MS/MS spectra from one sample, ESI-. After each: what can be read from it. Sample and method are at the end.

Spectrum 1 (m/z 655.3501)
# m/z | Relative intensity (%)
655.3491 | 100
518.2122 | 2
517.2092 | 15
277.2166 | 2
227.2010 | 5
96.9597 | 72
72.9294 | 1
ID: Tentative formulas, best first: C34H55O10S- 0.51. If right, neutral C34H56O10S, [M-H]-. If C34H55O10S-: assigned ions: 517.2092 C24H37O10S-, 227.2010 C14H27O2-, 96.9597 HO4S-. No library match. Retention 5.1 min. Energy setting: 30.

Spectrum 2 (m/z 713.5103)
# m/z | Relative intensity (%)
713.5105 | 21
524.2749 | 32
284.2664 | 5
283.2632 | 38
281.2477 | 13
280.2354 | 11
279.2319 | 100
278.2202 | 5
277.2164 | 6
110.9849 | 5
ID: Tentatively CCCCCC=CCC=CCCCCCCCC(=O)OC(COC(=O)CCCCCCCCCCCCCCCCC)COP(=O)(O)OC or a related isomer (C40H75O8P, [M-H]-). Likely class: Glycerophospholipids. (p = 0.57). Retention 5.2 min. Energy setting: 30.
Ranked candidates for C40H75O8P [M-H]-: CCCCCC=CCC=CCCCCCCCC(=O)OC(COC(=O)CCCCCCCCCCCCCCCCC)COP(=O)(O)OC, p=57%; CCCCCCC=CCCCCCCCC(=O)OCC(COP(=O)(O)OC)OC(=O)CCCCCCCCCC=CCCCCCCCC, p=6%; CCCCCCCC=CCCCCCCCC(=O)OCC(COP(=O)(O)OC)OC(=O)CCCCCCCC=CCCCCCCCCC, p=4%; CCCCCCC=CCC=CCCCCCCCCCC(=O)OC(COC(=O)CCCCCCCCCCCCCC)COP(=O)(O)OC, p=3%; not listed, p=30%
Annotated peaks: 110.9849 = CH4O4P-; 277.2164 = C18H29O2-; 279.2319 = C18H31O2-; 281.2477 = C18H33O2-; 283.2632 = C18H35O2-; 713.5105 = C40H74O8P- (precursor)

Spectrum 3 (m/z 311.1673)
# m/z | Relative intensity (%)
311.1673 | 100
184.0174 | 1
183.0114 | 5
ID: Tentatively 4-undecan-3-ylbenzenesulfonic acid, CCCCCCCCC(CC)c1ccc(S(=O)(=O)O)cc1 or a related isomer (C17H28O3S, [M-H]-). Likely class: Benzene and substituted derivatives. (p = 0.51). Retention 5.2 min. Energy setting: 30.
Ranked candidates for C17H28O3S [M-H]-: 4-undecan-3-ylbenzenesulfonic acid, CCCCCCCCC(CC)c1ccc(S(=O)(=O)O)cc1, p=15%; 4-undecan-2-ylbenzenesulfonic acid, CCCCCCCCCC(C)c1ccc(S(=O)(=O)O)cc1, p=8%; C11-LAS, CCCCCCC(CCCC)c1ccc(S(=O)(=O)O)cc1, p=3%; not listed, p=74%
Annotated peaks: 183.0114 = C8H7O3S-; 311.1673 = C17H27O3S- (precursor)

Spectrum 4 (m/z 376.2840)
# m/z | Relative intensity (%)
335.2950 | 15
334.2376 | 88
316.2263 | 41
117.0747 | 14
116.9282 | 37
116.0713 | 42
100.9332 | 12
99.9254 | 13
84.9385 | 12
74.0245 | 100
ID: C23H38NO3-; most likely C23H39NO3 as [M-H]-. No structure assigned. (p = 0.84). Retention 5.2 min. Energy setting: 30.
Annotated peaks: 74.0245 = C2H4NO2-; 116.0713 = C5H10NO2-; 316.2263 = C20H30NO2- loss of C3H8O; 334.2376 = C20H32NO3- loss of C3H6

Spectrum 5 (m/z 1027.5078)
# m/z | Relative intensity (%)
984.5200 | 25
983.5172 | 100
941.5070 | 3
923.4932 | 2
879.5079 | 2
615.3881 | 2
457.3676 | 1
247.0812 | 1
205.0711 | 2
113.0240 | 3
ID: C51H79O21-; most likely C51H80O21 as [M-H]-. No structure assigned. (p = 0.98). Retention 5.2 min. Energy setting: 30.
Ranked candidates for C51H80O21 [M-H]-: 3-(4'O-Malonyl)Rha(1-2)Gal(1-2)GluA-Soyasaponenol B( NMR), CC1OC(OC2C(OC3C(OC4CCC5(C)C(CCC6(C)C5CC=C5C7CC(C)(C)CC(O)C7(C)CCC56C)C4(C)CO)OC(C(=O)O)C(O)C3O)OC(CO)C(O)C2O)C(O)C(O)C1OC(=O)CC(=O)O, p=16%; CC1OC(OC2CCC3(C)C(CCC4(C)C3C=CC35OCC6(CCC(C)(C)CC63)C(O)CC45C)C2(C)CO)C(OC2OC(COC(=O)CC(=O)O)C(O)C(O)C2O)C(OC2OC(CO)C(O)C(O)C2O)C1O, p=6%; not listed, p=78%
Annotated peaks: 983.5172 = C50H79O19- loss of CO2

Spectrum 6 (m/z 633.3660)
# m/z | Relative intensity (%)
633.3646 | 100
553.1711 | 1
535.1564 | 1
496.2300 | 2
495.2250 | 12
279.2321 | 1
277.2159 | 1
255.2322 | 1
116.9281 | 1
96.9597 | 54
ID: Tentative formulas, best first: C33H53N4O6S- 0.09. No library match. Retention 5.2 min. Energy setting: 30.

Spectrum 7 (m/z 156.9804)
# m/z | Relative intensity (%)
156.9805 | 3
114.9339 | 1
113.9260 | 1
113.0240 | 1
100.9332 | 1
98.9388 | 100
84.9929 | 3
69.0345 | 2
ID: Likely inorganic or metal-containing ion. (p = 0.80). Retention 5.2 min. Energy setting: 30.

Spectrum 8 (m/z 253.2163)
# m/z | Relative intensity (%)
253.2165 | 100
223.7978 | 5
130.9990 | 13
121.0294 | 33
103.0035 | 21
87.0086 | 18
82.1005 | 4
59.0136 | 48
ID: Composition C16H29O2-; not identified further. Possibly formed in the source. Retention 5.3 min. Energy setting: 30.

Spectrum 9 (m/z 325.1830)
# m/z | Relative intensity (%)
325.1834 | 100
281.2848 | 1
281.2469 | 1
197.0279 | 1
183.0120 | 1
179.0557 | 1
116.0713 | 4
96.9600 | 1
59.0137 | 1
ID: Composition C18H29O3S-; not identified further. This scan alone may not settle the call. Retention 5.3 min. Energy setting: 30.

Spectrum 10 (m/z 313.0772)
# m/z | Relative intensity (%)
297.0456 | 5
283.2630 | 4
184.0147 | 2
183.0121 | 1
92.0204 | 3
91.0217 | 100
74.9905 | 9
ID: Tentative formulas, best first: C11H21O6S2- 0.08. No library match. Retention 5.3 min. Energy setting: 30.

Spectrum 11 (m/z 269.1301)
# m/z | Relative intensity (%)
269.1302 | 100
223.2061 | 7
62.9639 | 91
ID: C14H22O3P-; most likely C14H23O3P as [M-H]-. No structure assigned. Likely class: Benzene and substituted derivatives. (p = 0.90). Retention 5.3 min. Energy setting: 30.

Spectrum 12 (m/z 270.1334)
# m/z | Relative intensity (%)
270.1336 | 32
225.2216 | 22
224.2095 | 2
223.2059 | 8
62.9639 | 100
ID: C14H22O3P-; most likely C14H23O3P as [M-H]-. No structure assigned. What was isolated is the M+1 isotope of that ion. (p = 0.84). Retention 5.3 min. Energy setting: 30.

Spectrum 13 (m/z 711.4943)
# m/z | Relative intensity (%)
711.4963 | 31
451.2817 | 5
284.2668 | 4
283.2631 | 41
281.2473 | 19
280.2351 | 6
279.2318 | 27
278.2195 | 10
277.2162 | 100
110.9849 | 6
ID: C40H72O8P-; most likely C40H73O8P as [M-H]-. No structure assigned. Likely class: Glycerophospholipids. (p = 1.00). Retention 5.3 min. Energy setting: 30.
Ranked candidates for C40H73O8P [M-H]-: CCC=CCC=CCC=CCCCCCCCC(=O)OC(COC(=O)CCCCCCCCCCCCCCCCC)COP(=O)(O)OC, p=30%; not listed, p=70%
Annotated peaks: 110.9849 = CH4O4P-; 277.2162 = C18H29O2-; 279.2318 = C18H31O2-; 281.2473 = C18H33O2-; 283.2631 = C18H35O2-; 451.2817 = C22H44O7P-; 711.4963 = C40H72O8P- (precursor)

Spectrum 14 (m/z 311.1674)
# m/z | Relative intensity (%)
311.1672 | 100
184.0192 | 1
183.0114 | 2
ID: C17H27O3S-; most likely C17H28O3S as [M-H]-. No structure assigned. Likely class: Benzene and substituted derivatives. (p = 1.00). Retention 5.3 min. Energy setting: 30.
Ranked candidates for C17H28O3S [M-H]-: 4-undecan-2-ylbenzenesulfonic acid, CCCCCCCCCC(C)c1ccc(S(=O)(=O)O)cc1, p=19%; not listed, p=81%
Annotated peaks: 183.0114 = C8H7O3S-; 184.0192 = C8H8O3S-•; 311.1672 = C17H27O3S- (precursor)

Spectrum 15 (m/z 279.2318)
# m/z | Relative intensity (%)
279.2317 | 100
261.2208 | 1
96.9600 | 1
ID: Best ion formula, uncertain: C18H31O2-. This scan alone may not settle the call. Retention 5.3 min. Energy setting: 30.

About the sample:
Species: Medicago sativa (alfalfa silage)
Mass spectrometer: Thermo Orbitrap Exploris 120
Run details: treatment: no inoculation (water spray control); method: negative mode; material: alfalfa silage; chromatography: Reversed phase; Phenomenex Kinetex HILIC (50 x 2.1 mm, 2.6 μm); factor: No inoculation; sample source: CK Silage
Dataset: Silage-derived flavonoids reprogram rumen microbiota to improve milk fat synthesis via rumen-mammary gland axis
